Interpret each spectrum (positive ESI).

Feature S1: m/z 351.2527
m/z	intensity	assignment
259.2054	100	C18H27O+
105.0702	65	C8H9+
91.0540	51	C7H7+
93.0701	48	C7H9+
119.0855	47	C9H11+
351.2557	45	precursor
161.1325	45	C12H17+
175.1467	41
241.1968	41
95.0862	38	C7H11+
Annotation: A weak lead: MG 18:4, C21H34O4, [M+H]+. Confidence 0.68. Eluted at 546 s.

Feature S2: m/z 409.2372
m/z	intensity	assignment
153.0183	100	C7H5O4+
139.0388	48	C7H7O3+
117.0702	32	C9H9+
91.0537	23	C7H7+
239.1773	23
181.0492	22	C9H9O4+
129.0705	20	C10H9+
79.0537	20	C6H7+
93.0706	16	C7H9+
159.1168	16	C12H15+
Annotation: Tentative composition C26H33O4+. Confidence 0.65. Eluted at 546 s.

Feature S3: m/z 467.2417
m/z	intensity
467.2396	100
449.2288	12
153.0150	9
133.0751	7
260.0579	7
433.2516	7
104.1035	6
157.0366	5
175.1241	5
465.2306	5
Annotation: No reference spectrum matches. No confident formula. Low-mass fragments fit 133.0751 C8H9N2+. Eluted at 546 s.

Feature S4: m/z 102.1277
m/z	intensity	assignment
102.1283	100	precursor
58.0651	63	C3H8N+
74.0967	42	C4H12N+
46.0648	34	C2H8N+
56.9639	28
72.0822	12
60.0479	12
59.0595	11
88.0228	11
79.0174	10
Annotation: Tentatively Triethylamine, CCN(CC)CC (C6H15N, [M+H]+). Confidence 0.64. Eluted at 551 s.
Structure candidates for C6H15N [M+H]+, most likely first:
  Triethylamine, CCN(CC)CC, p=0.64
  none of these, p=0.36

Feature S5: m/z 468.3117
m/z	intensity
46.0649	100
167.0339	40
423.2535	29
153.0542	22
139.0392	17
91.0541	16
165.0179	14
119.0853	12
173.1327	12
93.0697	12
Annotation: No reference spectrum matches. Ranked ion formulas (unconfirmed): C26H46NO4S+ (90% of fragment height); C29H42NO4+ (93% of fragment height). Precursor loses C2H7N to 423.2535. Low-mass fragments fit 173.1327 C13H17+, 139.0392 C7H7O3+, 119.0853 C9H11+, 93.0697 C7H9+, 91.0541 C7H7+, 46.0649 C2H8N+. Eluted at 552 s.

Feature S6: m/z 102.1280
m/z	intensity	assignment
102.1281	100	precursor
74.0961	25	C4H12N+
58.0646	17	C3H8N+
70.0111	8
97.0061	8
59.0594	5
72.0803	4	C4H10N+
79.0196	4
81.0331	4
46.0653	4	C2H8N+
Annotation: Likely formula C6H15N ([M+H]+, ion C6H16N+). Confidence 0.71. Eluted at 552 s.
Structure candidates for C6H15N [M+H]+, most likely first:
  Triethylamine, CCN(CC)CC, p=0.36
  hexylamine, CCCCCCN, p=0.23
  none of these, p=0.41

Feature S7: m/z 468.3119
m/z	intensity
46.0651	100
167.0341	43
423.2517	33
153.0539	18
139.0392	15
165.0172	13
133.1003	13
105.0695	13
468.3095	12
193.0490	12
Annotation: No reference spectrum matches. Ranked ion formulas (unconfirmed): C29H42NO4+ (92% of fragment height). Low-mass fragments fit 139.0392 C7H7O3+, 133.1003 C10H13+, 105.0695 C8H9+, 46.0651 C2H8N+. Eluted at 553 s.

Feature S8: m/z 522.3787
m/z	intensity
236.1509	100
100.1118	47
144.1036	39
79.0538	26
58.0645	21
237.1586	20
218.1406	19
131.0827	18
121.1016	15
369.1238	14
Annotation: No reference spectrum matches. No confident formula. Low-mass fragments fit 121.1016 C9H13+, 100.1118 C6H14N+, 79.0538 C6H7+, 58.0645 C3H8N+. Eluted at 555 s.

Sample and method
Source: Dictyotales
Mass spectrometer: UHPLC-ESI-MS qTof
Preparation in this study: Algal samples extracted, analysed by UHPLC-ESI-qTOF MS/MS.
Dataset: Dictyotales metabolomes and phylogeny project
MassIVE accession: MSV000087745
